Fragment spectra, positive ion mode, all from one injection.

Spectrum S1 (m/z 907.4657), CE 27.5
85.029 5 C4H5O2+
97.029 4 C5H5O2+
163.112 3 C11H15O+
249.109 5 C12H18NaO4+
405.136 6 C15H26NaO11+
467.189 9 C21H32NaO10+
519.292 5 C27H44NaO8+
629.241 5 C27H42NaO15+
681.345 5 C33H54NaO13+
907.465 100 C45H72NaO17+ (precursor)
Interpretation: Likely formula C45H72O17 ([M+Na]+, ion C45H72NaO17+). Estimated probability 0.85.

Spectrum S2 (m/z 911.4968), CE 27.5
81.070 5 C6H9+
85.029 7 C4H5O2+
97.029 6 C5H5O2+
405.138 6 C15H26NaO11+
427.193 8 C19H32NaO9+
519.292 5 C27H44NaO8+
589.245 8
681.343 5
867.470 4 C43H72NaO16+ (loss of C2H4O)
911.496 100 C45H76NaO17+ (precursor)
Interpretation: Tentative composition C45H76NaO17+. Estimated probability 0.65.

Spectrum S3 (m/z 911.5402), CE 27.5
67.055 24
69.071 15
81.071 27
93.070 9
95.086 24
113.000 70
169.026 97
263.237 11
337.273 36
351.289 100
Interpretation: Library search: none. Formula: undetermined. Small ions: 95.086 C7H11+, 93.070 C7H9+, 81.071 C6H9+.

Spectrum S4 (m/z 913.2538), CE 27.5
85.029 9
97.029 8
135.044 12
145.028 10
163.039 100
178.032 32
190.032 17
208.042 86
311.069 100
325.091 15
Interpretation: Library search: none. Formula: undetermined. Small ions: 97.029 C5H5O2+, 85.029 C4H5O2+.

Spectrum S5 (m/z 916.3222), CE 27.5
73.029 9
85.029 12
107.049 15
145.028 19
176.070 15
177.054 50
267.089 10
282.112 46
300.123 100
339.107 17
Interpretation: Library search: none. Formula: undetermined. Small ions: 107.049 C7H7O+, 85.029 C4H5O2+.

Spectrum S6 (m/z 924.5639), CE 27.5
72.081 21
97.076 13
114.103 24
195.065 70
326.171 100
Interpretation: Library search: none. Formula: undetermined. Small ions: 114.103 C5H12N3+, 97.076 C5H9N2+.

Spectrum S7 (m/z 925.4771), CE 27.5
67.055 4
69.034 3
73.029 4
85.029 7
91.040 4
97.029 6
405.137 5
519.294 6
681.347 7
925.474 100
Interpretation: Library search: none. Formula: undetermined. Small ions: 97.029 C5H5O2+, 91.040 C3H7O3+, 85.029 C4H5O2+.

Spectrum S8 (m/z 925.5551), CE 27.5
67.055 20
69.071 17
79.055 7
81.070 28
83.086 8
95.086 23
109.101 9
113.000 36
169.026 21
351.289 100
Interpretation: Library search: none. Formula: undetermined. Small ions: 109.101 C8H13+, 95.086 C7H11+, 83.086 C6H11+, 81.070 C6H9+, 79.055 C6H7+.

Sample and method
Source given for the study: Leonurus japonicus
Instrument: Q Exactive
Data set: Reference metabolome of Leonurus japonicus, several tissues, redundant spectra removed
